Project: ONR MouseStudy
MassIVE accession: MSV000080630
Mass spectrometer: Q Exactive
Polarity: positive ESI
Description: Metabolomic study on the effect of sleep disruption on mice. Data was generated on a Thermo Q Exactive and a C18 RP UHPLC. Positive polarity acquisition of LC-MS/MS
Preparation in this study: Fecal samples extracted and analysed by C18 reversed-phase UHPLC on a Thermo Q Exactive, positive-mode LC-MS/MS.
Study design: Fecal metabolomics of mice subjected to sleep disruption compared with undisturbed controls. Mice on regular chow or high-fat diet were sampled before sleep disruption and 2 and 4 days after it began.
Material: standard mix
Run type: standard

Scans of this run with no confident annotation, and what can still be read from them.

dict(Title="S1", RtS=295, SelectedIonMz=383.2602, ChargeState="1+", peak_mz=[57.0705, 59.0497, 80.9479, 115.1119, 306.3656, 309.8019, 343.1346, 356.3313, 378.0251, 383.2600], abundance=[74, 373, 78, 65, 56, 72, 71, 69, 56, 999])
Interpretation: Formula candidates: C25H35O3+ (score 0.13, explains 42%).

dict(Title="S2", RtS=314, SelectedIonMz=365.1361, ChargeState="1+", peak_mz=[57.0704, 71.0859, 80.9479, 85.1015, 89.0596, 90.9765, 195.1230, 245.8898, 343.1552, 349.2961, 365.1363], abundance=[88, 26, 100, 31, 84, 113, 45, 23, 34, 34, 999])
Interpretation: Composition C20H22NaO5+; not identified further. This ion alone may not settle the call.

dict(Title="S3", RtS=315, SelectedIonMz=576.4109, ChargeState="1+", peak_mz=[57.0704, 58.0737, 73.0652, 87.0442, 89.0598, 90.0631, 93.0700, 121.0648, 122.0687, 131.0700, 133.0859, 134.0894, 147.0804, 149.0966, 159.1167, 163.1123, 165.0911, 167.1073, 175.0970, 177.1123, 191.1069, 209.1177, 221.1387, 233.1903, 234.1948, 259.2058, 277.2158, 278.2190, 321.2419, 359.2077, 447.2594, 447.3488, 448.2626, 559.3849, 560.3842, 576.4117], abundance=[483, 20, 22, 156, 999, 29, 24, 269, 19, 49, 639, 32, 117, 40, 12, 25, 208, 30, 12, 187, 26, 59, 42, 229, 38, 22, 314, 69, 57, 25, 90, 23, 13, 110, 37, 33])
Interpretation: Tentatively Anapoe-X-114, CC(C)(C)CC(C)(C)c1ccc(OCCOCCOCCOCCOCCOCCOCCOCCO)cc1 (C30H54O9, [M+NH4]+). Estimated probability 0.54.
Possible structures for C30H54O9 [M+NH4]+ (probability): Anapoe-X-114, CC(C)(C)CC(C)(C)c1ccc(OCCOCCOCCOCCOCCOCCOCCOCCO)cc1 0.54 | CCCCCCCCc1ccc(OCCOCCOCCOCCOCCOCCOCCOCCO)cc1 0.11 | none of these 0.35
Peak assignments: 57.0704 C4H9+ | 87.0442 C4H7O2+ | 89.0598 C4H9O2+ | 121.0648 C8H9O+ | 131.0700 C6H11O3+ | 133.0859 C6H13O3+ | 147.0804 C10H11O+ | 165.0911 C10H13O2+ | 177.1123 C8H17O4+ | 209.1177 C12H17O3+ | 221.1387 C10H21O5+ | 233.1903 C16H25O+ | 277.2158 C18H29O2+ | 447.2594 C22H39O9+ | 559.3849 C30H55O9+ (loss of NH3) | 576.4117 precursor
